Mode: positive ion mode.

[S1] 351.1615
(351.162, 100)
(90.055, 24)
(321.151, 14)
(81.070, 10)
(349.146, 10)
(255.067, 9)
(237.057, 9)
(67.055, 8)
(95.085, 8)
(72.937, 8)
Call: Probably not a sample metabolite as such: iron adduct ion, FeC18H31O3+. Retention time: 6.8 min.

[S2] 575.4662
(81.070, 100) = C6H9+
(95.085, 94) = C7H11+
(67.055, 70) = C5H7+
(109.101, 42) = C8H13+
(279.232, 42) = C18H31O2+
(123.117, 26) = C9H15+
(93.070, 22) = C7H9+
(135.117, 19) = C10H15+
(121.101, 18) = C9H13+
(71.086, 18) = C5H11+
Call: Ion formula probably C36H63O5+. Class: Glycerolipids. Retention time: 6.9 min.

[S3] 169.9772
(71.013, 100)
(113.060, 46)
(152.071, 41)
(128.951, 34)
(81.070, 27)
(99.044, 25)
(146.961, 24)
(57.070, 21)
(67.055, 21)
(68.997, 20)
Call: Probably not a sample metabolite as such: iron adduct ion, FeC4H6N2O2+. Retention time: 6.8 min.

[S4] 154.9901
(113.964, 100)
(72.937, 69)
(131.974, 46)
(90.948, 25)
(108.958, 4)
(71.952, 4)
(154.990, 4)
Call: Reads as inorganic or metal-containing ion. Retention time: 6.8 min.

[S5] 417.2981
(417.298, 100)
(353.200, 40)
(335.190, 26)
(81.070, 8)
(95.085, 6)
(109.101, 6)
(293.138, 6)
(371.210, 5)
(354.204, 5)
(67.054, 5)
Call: Ion formula probably C26H41O4+. A better scan would help confirm this. Retention time: 6.9 min.

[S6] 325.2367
(293.211, 100) = C18H29O3+ loss of CH4O
(81.070, 60) = C6H9+
(95.085, 57) = C7H11+
(109.101, 52) = C8H13+
(67.055, 46) = C5H7+
(69.070, 41) = C5H9+
(97.101, 39) = C7H13+
(83.085, 30) = C6H11+
(125.096, 23) = C8H13O+
(55.055, 21) = C4H7+
Call: Tentatively the lipid FA 18:3;O2 methyl ester (C19H32O4, [M+H]+). Retention time: 6.9 min.

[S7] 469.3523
(97.101, 100) = C7H13+
(83.086, 79) = C6H11+
(69.070, 65) = C5H9+
(125.096, 59) = C8H13O+
(189.112, 51) = C9H17O4+
(95.085, 49) = C7H11+
(81.070, 44) = C6H9+
(55.055, 33) = C4H7+
(109.101, 32) = C8H13+
(133.101, 29) = C10H13+
Call: Ion formula probably C27H49O6+. Another ion of the same compound would help confirm this. Retention time: 6.8 min.

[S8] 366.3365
(307.263, 100) = C20H35O2+ loss of C3H9N
(366.336, 67) = C23H44NO2+ precursor
(81.070, 41) = C6H9+
(95.085, 40) = C7H11+
(67.055, 30) = C5H7+
(109.101, 17) = C8H13+
(69.070, 16) = C5H9+
(83.086, 11) = C6H11+
(308.266, 9)
(93.070, 8) = C7H9+
Call: Tentatively the lipid FA 18:2 ester of choline (C23H44NO2, [M]+). Retention time: 6.8 min.

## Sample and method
Source given for the study: C57BL/6N
Mass spectrometer: Q Exactive
Extract: methanol-water (1:1)
Latitude and longitude as deposited: 42.06 N, 87.67 W
Method: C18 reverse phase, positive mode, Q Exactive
Material: control food
Time: surgery
Dataset: ONR Primary - Stool
Accession: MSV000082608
